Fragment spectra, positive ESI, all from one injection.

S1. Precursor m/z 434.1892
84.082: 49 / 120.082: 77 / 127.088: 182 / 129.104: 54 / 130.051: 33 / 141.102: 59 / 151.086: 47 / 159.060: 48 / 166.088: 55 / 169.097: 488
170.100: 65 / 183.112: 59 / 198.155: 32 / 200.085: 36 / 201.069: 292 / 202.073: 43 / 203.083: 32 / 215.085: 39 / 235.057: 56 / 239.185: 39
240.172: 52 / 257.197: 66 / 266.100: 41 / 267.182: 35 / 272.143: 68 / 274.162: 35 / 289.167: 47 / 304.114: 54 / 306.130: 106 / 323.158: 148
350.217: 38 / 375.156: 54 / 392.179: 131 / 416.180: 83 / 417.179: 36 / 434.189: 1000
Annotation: Ion C17H32N5O4S2+, likely [M+H]+ of C17H31N5O4S2; structure open. A better scan would help confirm this. Estimated probability 0.77. Observed at 0.6 min.
Peak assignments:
- 434.189 C17H32N5O4S2+ precursor
- 416.180 C17H30N5O3S2+ (loss of H2O)
- 392.179 C15H30N5O3S2+ (loss of C2H2O)
- 323.158 C12H27N4O2S2+
- 272.143 C12H22N3O2S+
- 267.182 C13H23N4O2+
- 266.100 C9H20N3O2S2+
- 257.197 C12H25N4O2+
- 240.172 C12H22N3O2+
- 235.057 C8H15N2O2S2+
- 215.085 C9H15N2O2S+
- 203.083 C11H11N2O2+
- 201.069 C8H13N2O2S+
- 200.085 C8H14N3OS+
- 183.112 C7H13N5O+•
- 169.097 C8H13N2O2+
- 166.088 C9H12NO2+
- 141.102 C7H13N2O+
- 130.051 C5H8NO3+
- 127.088 C6H11N2O+
- 120.082 C8H10N+

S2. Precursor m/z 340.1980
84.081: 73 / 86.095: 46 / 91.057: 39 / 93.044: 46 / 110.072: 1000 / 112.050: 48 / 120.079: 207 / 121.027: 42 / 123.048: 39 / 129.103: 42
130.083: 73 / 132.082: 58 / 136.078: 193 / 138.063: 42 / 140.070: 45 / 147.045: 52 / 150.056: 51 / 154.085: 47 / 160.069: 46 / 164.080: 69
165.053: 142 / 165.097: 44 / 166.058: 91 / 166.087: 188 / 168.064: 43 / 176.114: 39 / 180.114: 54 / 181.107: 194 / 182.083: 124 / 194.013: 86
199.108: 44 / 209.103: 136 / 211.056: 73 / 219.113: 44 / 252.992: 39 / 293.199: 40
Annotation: Tentative composition C15H26N5O4+. Estimated probability 0.56. Observed at 0.7 min.
Peak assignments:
- 219.113 C12H15N2O2+
- 209.103 C9H13N4O2+
- 199.108 C9H15N2O3+
- 180.114 C9H14N3O+
- 166.087 C9H12NO2+
- 150.056 C8H8NO2+
- 147.045 C9H7O2+
- 132.082 C9H10N+
- 129.103 C6H13N2O+
- 112.050 C4H6N3O+
- 110.072 C5H8N3+
- 93.044 C5H5N2+
- 84.081 C5H10N+
Candidates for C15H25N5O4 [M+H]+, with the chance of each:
- CC(C)CC(N)C(=O)NCCC(=O)NC(Cc1cnc[nH]1)C(=O)O: 10%
- CC(C)CC(NC(=O)C(Cc1cnc[nH]1)NC(=O)C(C)N)C(=O)O: 5%
- CCC(C)C(N)C(=O)NC(Cc1cnc[nH]1)C(=O)NC(C)C(=O)O: 4%
- CCC(C)C(NC(=O)C(Cc1cnc[nH]1)NC(=O)C(C)N)C(=O)O: 4%
- other: 77%

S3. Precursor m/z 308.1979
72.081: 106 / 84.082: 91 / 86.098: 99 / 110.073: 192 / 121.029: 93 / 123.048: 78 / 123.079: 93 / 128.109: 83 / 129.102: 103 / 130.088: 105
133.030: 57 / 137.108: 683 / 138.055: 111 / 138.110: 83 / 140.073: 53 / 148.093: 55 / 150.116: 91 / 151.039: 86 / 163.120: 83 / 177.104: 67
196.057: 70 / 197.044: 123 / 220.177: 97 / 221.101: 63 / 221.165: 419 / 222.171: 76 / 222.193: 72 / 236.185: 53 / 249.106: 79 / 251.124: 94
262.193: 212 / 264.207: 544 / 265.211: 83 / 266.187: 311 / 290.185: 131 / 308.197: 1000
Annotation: Tentative composition C16H26N3O3+. A better scan would help confirm this. Estimated probability 0.81. Observed at 1.4 min.
Peak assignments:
- 308.197 C16H26N3O3+ precursor
- 266.187 C14H24N3O2+ (loss of C2H2O)
- 264.207 C15H26N3O+ (loss of CO2)
- 262.193 C15H24N3O+ (loss of CH2O2)
- 221.165 C13H21N2O+ (loss of C3H5NO2)
- 177.104 C10H13N2O+
- 151.039 C8H7O3+
- 150.116 C9H14N2+•
- 138.055 C7H8NO2+
- 137.108 C8H13N2+
- 129.102 C6H13N2O+
- 121.029 C7H5O2+
- 110.073 C5H8N3+
- 84.082 C5H10N+
- 72.081 C4H10N+

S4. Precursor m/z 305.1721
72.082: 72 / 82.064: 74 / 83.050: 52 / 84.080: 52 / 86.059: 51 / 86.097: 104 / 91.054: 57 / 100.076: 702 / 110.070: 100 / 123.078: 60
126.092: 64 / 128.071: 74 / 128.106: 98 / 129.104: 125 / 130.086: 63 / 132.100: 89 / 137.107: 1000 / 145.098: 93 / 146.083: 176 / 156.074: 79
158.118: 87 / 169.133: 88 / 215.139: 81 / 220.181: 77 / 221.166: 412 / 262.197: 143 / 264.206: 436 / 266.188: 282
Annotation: Ion C13H25N2O6+, likely [M+H]+ of C13H24N2O6; structure open. Estimated probability 0.87. Observed at 1.5 min.
Peak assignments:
- 215.139 C10H19N2O3+ (loss of C3H6O3)
- 158.118 C8H16NO2+
- 146.083 C6H12NO3+
- 145.098 C6H13N2O2+
- 137.107 C8H13N2+
- 128.071 C6H10NO2+
- 126.092 C7H12NO+
- 100.076 C5H10NO+
- 91.054 C7H7+
- 86.097 C5H12N+
- 83.050 C5H7O+
- 72.082 C4H10N+

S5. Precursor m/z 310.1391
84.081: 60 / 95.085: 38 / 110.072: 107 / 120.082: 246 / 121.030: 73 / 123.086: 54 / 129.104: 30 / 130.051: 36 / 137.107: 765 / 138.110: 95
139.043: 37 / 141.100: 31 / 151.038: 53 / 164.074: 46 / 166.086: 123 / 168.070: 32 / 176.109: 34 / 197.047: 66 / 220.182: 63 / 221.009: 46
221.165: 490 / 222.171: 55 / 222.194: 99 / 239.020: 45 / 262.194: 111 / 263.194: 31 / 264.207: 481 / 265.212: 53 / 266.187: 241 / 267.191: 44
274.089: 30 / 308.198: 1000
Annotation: Low-mass fragments fit 137.107 C8H13N2+, 120.082 C8H10N+, 84.081 C5H10N+. Possible markers: 120.082 (phenylalanine immonium). Observed at 1.6 min.

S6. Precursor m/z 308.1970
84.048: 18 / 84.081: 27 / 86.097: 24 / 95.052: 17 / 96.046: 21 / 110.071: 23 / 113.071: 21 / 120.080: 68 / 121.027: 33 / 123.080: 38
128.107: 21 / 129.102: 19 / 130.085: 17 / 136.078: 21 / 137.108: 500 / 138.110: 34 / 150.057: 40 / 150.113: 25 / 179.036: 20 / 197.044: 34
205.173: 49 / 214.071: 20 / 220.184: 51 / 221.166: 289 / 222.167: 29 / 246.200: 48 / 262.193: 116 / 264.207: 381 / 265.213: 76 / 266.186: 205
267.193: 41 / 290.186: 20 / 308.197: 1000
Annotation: Ion C16H26N3O3+, likely [M+H]+ of C16H25N3O3; structure open. Class: Carboxylic acids and derivatives. A better scan would help confirm this. Estimated probability 0.76. Observed at 1.7 min.
Peak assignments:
- 308.197 C16H26N3O3+ precursor
- 290.186 C16H24N3O2+ (loss of H2O)
- 266.186 C14H24N3O2+ (loss of C2H2O)
- 264.207 C15H26N3O+ (loss of CO2)
- 262.193 C15H24N3O+ (loss of CH2O2)
- 221.166 C13H21N2O+ (loss of C3H5NO2)
- 220.184 C15H24O+•
- 150.113 C6H16NO3+
- 137.108 C8H13N2+
- 128.107 C7H14NO+
- 120.080 C8H10N+
- 113.071 C5H9N2O+
- 110.071 C5H8N3+
- 86.097 C5H12N+
- 84.081 C5H10N+

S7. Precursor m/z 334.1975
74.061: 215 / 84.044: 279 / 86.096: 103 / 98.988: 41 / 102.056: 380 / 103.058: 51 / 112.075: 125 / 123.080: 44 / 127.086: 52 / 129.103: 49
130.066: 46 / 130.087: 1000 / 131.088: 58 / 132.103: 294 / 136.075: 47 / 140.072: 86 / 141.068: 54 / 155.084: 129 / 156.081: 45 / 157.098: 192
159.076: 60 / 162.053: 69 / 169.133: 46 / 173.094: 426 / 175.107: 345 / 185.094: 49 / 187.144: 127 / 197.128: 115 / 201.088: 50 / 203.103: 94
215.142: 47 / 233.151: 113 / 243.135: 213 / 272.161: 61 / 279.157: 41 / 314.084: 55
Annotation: Precursor loses C3H9NO2 to 243.135. Low-mass fragments fit 159.076 C6H11N2O3+, 140.072 C7H10NO2+, 132.103 C6H14NO2+, 102.056 C4H8NO2+, 86.096 C5H12N+, 84.044 C4H6NO+, 74.061 C3H8NO+. Possible markers: 84.044 (glutamate or glutamine fragment). Candidate ion formulas, none certain: C14H28N3O6+ 0.22. Observed at 1.7 min.

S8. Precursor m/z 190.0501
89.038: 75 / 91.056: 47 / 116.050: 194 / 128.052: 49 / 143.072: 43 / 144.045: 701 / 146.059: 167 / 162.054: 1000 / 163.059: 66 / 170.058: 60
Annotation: The ion is C10H8NO3+. A better scan would help confirm this. Observed at 2.0 min.

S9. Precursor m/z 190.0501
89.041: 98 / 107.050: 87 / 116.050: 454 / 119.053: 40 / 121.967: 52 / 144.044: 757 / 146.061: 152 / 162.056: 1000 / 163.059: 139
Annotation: Tentatively Kynurenic acid, O=C(O)c1cc(=O)c2ccccc2[nH]1 (C10H7NO3, [M+H]+). Class: Quinolines and derivatives. Estimated probability 0.69. Observed at 2.0 min.
Peak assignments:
- 162.056 C9H8NO2+ (loss of CO)
- 146.061 C9H8NO+ (loss of CO2)
- 144.044 C9H6NO+ (loss of CH2O2)
- 116.050 C8H6N+ (loss of C2H2O3)
- 107.050 C7H7O+ (loss of C3HNO2)
Candidates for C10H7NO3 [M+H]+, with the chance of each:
- Kynurenic acid, O=C(O)c1cc(=O)c2ccccc2[nH]1: 69%
- 8-hydroxy-2-quinolinecarboxylic acid, O=C(O)c1ccc2cccc(O)c2n1: 5%
- other: 26%

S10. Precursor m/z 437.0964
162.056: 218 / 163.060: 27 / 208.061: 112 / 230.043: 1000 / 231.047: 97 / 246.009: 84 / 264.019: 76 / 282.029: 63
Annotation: Tentative composition C20H18N2NaO8+. Estimated probability 0.87. Observed at 2.2 min.
Peak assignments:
- 230.043 C10H9NNaO4+
- 208.061 C10H10NO4+
- 162.056 C9H8NO2+

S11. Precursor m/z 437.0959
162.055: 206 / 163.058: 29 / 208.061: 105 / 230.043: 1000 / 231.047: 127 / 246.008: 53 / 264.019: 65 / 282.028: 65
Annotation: Tentative composition C20H18N2NaO8+. Estimated probability 0.87. Observed at 2.3 min.
Peak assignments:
- 230.043 C10H9NNaO4+
- 208.061 C10H10NO4+
- 162.055 C9H8NO2+

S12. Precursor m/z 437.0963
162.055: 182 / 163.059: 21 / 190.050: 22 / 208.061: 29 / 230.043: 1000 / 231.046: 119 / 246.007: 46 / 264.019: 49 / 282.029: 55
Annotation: Tentative composition C20H18N2NaO8+. Estimated probability 0.87. Observed at 2.3 min.
Peak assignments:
- 230.043 C10H9NNaO4+
- 162.055 C9H8NO2+

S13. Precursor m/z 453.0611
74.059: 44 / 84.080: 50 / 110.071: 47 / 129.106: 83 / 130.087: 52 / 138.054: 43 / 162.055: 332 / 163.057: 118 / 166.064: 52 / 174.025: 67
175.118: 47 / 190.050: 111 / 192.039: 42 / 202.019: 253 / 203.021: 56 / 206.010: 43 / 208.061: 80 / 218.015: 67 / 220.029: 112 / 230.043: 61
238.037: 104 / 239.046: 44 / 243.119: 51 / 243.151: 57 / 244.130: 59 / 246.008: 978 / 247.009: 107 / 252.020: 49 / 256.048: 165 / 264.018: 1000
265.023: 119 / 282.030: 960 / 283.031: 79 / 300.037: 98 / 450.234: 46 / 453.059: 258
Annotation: Candidate ion formulas, none certain: C18H17N2O10S+ 0.37. Observed at 2.4 min.

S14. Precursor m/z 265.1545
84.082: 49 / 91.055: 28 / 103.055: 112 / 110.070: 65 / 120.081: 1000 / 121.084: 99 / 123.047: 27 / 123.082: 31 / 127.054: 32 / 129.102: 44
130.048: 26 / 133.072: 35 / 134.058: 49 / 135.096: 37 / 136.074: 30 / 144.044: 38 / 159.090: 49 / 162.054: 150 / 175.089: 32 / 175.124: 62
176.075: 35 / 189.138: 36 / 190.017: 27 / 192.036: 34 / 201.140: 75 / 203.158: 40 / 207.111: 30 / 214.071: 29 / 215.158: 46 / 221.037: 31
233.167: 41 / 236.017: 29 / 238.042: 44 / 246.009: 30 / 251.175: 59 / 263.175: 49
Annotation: Ion C14H21N2O3+, likely [M+H]+ of C14H20N2O3; structure open. Class: Carboxylic acids and derivatives. Estimated probability 0.84. Observed at 2.4 min.
Peak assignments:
- 201.140 C13H17N2+ (loss of CH2O2 + H2O)
- 175.124 C11H15N2+ (loss of C3H6O3)
- 120.081 C8H10N+
- 103.055 C8H7+
- 84.082 C5H10N+
Candidates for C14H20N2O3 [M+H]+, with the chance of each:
- Phenylalanylvaline, CC(C)C(NC(=O)C(N)Cc1ccccc1)C(=O)O: 10%
- other: 90%

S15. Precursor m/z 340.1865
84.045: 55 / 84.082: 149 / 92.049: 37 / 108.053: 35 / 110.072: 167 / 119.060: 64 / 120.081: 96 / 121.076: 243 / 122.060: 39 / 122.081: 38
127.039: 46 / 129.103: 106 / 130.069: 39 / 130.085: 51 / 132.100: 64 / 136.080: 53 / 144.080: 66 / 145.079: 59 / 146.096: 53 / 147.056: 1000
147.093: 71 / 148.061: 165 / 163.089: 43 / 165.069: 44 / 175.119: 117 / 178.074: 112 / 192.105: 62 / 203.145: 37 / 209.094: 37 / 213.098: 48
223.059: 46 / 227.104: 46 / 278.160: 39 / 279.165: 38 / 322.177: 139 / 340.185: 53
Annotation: Ion C16H26N3O5+, likely [M+H]+ of C16H25N3O5; structure open. A better scan would help confirm this. Estimated probability 0.78. Observed at 2.5 min.
Peak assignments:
- 340.185 C16H26N3O5+ precursor
- 322.177 C16H24N3O4+ (loss of H2O)
- 227.104 C10H15N2O4+
- 178.074 C9H10N2O2+•
- 147.093 C9H11N2+
- 147.056 C8H7N2O+
- 146.096 C10H12N+
- 144.080 C10H10N+
- 129.103 C6H13N2O+
- 127.039 C6H7O3+
- 121.076 C7H9N2+
- 120.081 C8H10N+
- 110.072 C5H8N3+
- 84.045 C4H6NO+

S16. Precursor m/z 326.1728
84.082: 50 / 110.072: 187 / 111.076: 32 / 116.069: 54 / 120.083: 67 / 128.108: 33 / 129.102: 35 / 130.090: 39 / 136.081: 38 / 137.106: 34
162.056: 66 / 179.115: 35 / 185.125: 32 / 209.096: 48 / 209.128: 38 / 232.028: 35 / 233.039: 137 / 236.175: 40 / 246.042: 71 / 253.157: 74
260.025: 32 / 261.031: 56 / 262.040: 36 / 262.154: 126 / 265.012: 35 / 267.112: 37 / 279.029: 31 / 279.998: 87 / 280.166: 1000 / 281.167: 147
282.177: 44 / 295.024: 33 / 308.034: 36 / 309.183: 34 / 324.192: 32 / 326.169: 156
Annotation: Tentative composition C15H24N3O5+. A better scan would help confirm this. Estimated probability 0.77. Observed at 2.5 min.
Peak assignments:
- 326.169 C15H24N3O5+ precursor
- 280.166 C14H22N3O3+ (loss of CH2O2)
- 253.157 C13H21N2O3+ (loss of C2H3NO2)
- 236.175 C13H22N3O+ (loss of C2H2O4)
- 162.056 C9H8NO2+
- 110.072 C5H8N3+
- 84.082 C5H10N+
Candidates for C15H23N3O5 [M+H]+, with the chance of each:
- O=C(O)CCCCCCCC(=O)NC(Cc1cnc[nH]1)C(=O)O (in silico): 13%
- other: 87%

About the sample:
Species: Mus musculus
MS platform: maXis
Preparation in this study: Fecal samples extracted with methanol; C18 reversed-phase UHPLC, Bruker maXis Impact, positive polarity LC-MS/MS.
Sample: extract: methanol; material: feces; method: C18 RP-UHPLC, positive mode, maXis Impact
Project: SEED Mouse Fecal
Repository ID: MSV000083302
